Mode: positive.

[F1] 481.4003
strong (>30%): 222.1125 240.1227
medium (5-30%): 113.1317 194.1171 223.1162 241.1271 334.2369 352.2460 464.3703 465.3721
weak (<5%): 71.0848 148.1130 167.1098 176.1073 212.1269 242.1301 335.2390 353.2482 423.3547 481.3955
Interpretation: C28H53N2O4+; most likely C28H49NO4 as [M+NH4]+. No structure assigned. RT = 804 s

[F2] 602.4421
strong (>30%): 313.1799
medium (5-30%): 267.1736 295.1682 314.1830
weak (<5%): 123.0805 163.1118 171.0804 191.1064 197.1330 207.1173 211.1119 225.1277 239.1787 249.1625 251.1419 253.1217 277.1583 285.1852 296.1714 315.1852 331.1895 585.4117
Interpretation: C36H60NO6+; most likely C36H56O6 as [M+NH4]+. No structure assigned. RT = 805 s

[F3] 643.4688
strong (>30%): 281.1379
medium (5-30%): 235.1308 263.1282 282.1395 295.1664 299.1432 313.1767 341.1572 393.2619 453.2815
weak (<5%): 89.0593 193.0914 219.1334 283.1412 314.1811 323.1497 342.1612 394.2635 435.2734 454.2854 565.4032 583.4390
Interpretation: Ion formula probably C38H63N2O6+. This ion alone may not settle the call. RT = 805 s

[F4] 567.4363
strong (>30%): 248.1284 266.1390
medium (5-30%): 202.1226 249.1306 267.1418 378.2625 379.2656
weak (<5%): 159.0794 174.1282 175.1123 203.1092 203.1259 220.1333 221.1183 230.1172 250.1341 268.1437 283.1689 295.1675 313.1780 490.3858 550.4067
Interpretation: C32H59N2O6+; most likely C32H55NO6 as [M+NH4]+. No structure assigned. RT = 807 s

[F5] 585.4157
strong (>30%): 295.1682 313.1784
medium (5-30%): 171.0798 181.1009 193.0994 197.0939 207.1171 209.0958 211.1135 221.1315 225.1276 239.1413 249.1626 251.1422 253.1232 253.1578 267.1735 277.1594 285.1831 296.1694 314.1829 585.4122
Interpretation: C36H57O6+; most likely C36H56O6 as [M+H]+. No structure assigned. RT = 807 s.
Ranked candidates for C36H56O6 [M+H]+: CCCCCCC=CCCCCCCCC(=O)OC1C(C)=CC23C(=O)C(C=C(CO)C(O)C12O)C1C(CC3C)C1(C)C: 14% | something else: 86%

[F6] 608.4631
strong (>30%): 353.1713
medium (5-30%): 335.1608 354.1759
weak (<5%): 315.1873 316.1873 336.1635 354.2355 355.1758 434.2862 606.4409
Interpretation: Ion formula probably C34H62N3O6+. This ion alone may not settle the call. RT = 807 s

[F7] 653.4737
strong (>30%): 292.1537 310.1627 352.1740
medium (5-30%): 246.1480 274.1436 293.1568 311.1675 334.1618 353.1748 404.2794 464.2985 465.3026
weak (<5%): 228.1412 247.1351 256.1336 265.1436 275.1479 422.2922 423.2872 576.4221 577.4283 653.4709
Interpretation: C36H65N2O8+; most likely C36H61NO8 as [M+NH4]+. No structure assigned. RT = 810 s

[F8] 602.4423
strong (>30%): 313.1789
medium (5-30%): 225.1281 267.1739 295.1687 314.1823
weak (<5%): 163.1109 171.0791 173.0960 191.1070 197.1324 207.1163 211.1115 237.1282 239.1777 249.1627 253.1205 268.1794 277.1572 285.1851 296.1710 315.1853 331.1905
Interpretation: C36H60NO6+; most likely C36H56O6 as [M+NH4]+. No structure assigned. RT = 810 s

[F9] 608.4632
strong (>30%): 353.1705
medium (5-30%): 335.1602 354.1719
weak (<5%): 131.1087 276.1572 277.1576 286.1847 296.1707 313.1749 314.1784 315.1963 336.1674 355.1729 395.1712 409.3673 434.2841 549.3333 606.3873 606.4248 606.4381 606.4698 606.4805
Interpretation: Ion formula probably C34H62N3O6+. This ion alone may not settle the call. RT = 810 s

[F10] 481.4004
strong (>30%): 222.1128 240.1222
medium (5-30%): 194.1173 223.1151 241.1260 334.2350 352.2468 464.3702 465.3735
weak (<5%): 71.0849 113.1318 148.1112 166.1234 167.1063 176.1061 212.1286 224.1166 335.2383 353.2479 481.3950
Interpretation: C28H53N2O4+; most likely C28H49NO4 as [M+NH4]+. No structure assigned. RT = 811 s

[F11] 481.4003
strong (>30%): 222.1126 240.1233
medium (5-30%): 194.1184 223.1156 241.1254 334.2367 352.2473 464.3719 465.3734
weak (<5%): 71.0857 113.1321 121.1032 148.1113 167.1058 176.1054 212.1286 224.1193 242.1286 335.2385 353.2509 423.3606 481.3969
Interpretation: C28H53N2O4+; most likely C28H49NO4 as [M+NH4]+. No structure assigned. RT = 812 s

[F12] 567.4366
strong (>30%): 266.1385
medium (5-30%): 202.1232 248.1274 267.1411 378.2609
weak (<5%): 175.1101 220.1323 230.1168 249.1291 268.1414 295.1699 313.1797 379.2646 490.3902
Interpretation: C32H59N2O6+; most likely C32H55NO6 as [M+NH4]+. No structure assigned. RT = 812 s

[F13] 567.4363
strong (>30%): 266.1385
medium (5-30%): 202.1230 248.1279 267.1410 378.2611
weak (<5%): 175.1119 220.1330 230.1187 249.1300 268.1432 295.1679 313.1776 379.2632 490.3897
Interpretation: C32H59N2O6+; most likely C32H55NO6 as [M+NH4]+. No structure assigned. RT = 813 s

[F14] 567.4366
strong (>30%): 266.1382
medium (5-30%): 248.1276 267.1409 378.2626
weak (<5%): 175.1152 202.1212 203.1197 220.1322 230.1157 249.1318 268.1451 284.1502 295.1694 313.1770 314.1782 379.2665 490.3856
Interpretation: C32H59N2O6+; most likely C32H55NO6 as [M+NH4]+. No structure assigned. RT = 814 s

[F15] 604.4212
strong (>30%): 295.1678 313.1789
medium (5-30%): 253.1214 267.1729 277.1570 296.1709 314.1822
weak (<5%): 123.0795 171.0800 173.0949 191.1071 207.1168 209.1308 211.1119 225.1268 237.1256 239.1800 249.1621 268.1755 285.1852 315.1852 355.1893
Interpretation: No confident match or formula. RT = 815 s

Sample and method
Organism: Euphorbia weberbaueri
Instrument: Maxis II q-TOF
Preparation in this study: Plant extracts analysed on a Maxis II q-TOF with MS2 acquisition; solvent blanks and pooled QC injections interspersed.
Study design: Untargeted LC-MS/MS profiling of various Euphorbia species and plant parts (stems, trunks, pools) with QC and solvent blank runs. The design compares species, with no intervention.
Data set: Various plant parts
MassIVE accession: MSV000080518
